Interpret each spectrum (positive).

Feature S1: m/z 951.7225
67.0545 5 C5H7+
69.0700 2 C5H9+
81.0700 6 C6H9+
83.0855 3 C6H11+
93.0700 3 C7H9+
95.0856 5 C7H11+
97.1014 2 C7H13+
107.0856 2 C8H11+
109.1013 3 C8H13+
121.1011 2
135.1170 2 C10H15+
335.2196 5 C18H32NaO4+
353.2300 11 C18H34NaO5+
493.3903 1 C30H53O5+
603.5338 2
639.4954 2 C39H68NaO5+
655.4907 4 C39H68NaO6+
669.4694 4 C39H66NaO7+
670.4742 2
671.4850 14 C39H68NaO7+
672.4903 2
951.7235 100 C57H100NaO9+ (precursor)
What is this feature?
Best ion formula, uncertain: C57H100NaO9+. RT = 11.9 min

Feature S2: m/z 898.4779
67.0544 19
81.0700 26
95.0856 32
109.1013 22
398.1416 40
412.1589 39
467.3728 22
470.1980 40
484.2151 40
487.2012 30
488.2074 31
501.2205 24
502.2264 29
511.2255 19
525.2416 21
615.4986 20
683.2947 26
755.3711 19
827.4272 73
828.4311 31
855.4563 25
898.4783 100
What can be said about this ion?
Low-mass fragments fit 109.1013 C8H13+, 95.0856 C7H11+, 81.0700 C6H9+, 67.0544 C5H7+. RT = 11.9 min

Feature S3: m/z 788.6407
55.0546 5 C4H7+
67.0544 47 C5H7+
69.0700 7 C5H9+
81.0700 32 C6H9+
83.0857 8 C6H11+
93.0700 11 C7H9+
95.0856 28 C7H11+
97.1013 5 C7H13+
107.0856 8 C8H11+
109.1013 57 C8H13+
119.0854 6 C9H11+
121.1013 7
123.1169 8 C9H15+
133.1012 5 C10H13+
135.1168 5 C10H15+
173.1174 15 C9H17O3+
184.0736 13 C9H12O4+•
263.2362 7 C18H31O+
491.3733 100 C30H51O5+
492.3766 18
599.5038 31 C39H67O4+
600.5073 7
Annotation?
Likely formula C48H82O7 ([M+NH4]+, ion C48H86NO7+). RT = 11.9 min

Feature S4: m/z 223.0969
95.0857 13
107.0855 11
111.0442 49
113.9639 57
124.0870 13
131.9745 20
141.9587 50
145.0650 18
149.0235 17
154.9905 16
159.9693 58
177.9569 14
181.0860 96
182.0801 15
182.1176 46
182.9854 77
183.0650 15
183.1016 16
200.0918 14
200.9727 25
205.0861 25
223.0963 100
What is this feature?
Composition C12H15O4+; not identified further. This scan alone may not settle the call. Some main peaks are unassigned, so the spectrum may be mixed. RT = 11.9 min

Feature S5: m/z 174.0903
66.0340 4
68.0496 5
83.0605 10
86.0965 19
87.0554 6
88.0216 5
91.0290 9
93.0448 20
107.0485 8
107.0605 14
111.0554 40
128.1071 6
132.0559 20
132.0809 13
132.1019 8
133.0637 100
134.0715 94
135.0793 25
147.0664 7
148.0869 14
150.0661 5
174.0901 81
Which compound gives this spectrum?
Mass differences fit C2H2O to 132.0809. Low-mass fragments fit 147.0664 C7H7N4+, 134.0715 C7H8N3+, 132.0809 C9H10N+, 132.0559 C7H6N3+, 107.0605 C6H7N2+, 86.0965 C5H12N+, 68.0496 C4H6N+. RT = 12.0 min

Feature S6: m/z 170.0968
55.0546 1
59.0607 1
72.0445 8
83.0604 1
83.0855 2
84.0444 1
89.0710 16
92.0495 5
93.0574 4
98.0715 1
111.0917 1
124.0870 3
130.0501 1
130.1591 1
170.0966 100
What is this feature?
Best ion formula, uncertain: C12H12N+. RT = 12.0 min

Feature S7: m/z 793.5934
67.0544 25 C5H7+
69.0700 6 C5H9+
79.0544 4 C6H7+
81.0700 20 C6H9+
83.0855 5 C6H11+
85.0761 4
93.0701 7 C7H9+
95.0856 18 C7H11+
107.0855 4 C8H11+
109.1013 19 C8H13+
119.0857 4 C9H11+
121.1014 5
123.1170 4 C9H15+
135.1173 4 C10H15+
195.0018 4
195.0994 19 C9H16NaO3+
491.3735 7 C30H51O5+
513.3534 29
514.3555 5
599.5038 5 C39H67O4+
621.4846 9 C39H66NaO4+
793.5955 100 C48H82NaO7+ (precursor)
What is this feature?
Best ion formula, uncertain: C48H82NaO7+. RT = 11.9 min

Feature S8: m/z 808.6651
67.0544 31 C5H7+
69.0700 17 C5H9+
81.0700 25 C6H9+
83.0856 17 C6H11+
93.0700 13 C7H9+
95.0856 28 C7H11+
97.1013 16 C7H13+
109.1013 42 C8H13+
119.0857 9 C9H11+
121.1014 14
123.1168 8 C9H15+
135.1169 11 C10H15+
173.1176 11 C9H17O3+
262.2532 100 C18H32N+
263.2592 11
280.2632 9 C18H34NO+
491.3735 9 C30H51O5+
493.3893 37 C30H53O5+
494.3913 8
509.3837 15 C30H53O6+
619.5299 10 C39H71O5+
628.6021 17 C42H78NO2+
Identity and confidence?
Best ion formula, uncertain: C48H90NO8+. This scan alone may not settle the call. RT = 12.0 min

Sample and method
Species: Alternaria
MS platform: Q Exactive
Study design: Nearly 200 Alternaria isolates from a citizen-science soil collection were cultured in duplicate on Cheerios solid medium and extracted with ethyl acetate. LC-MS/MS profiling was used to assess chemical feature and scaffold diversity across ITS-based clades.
Material: fungal culture extract
Method: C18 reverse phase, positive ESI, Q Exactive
Time: 3 weeks
Extract: ethyl acetate
Dataset: Chemical and Genetic Fungal Diversity
MassIVE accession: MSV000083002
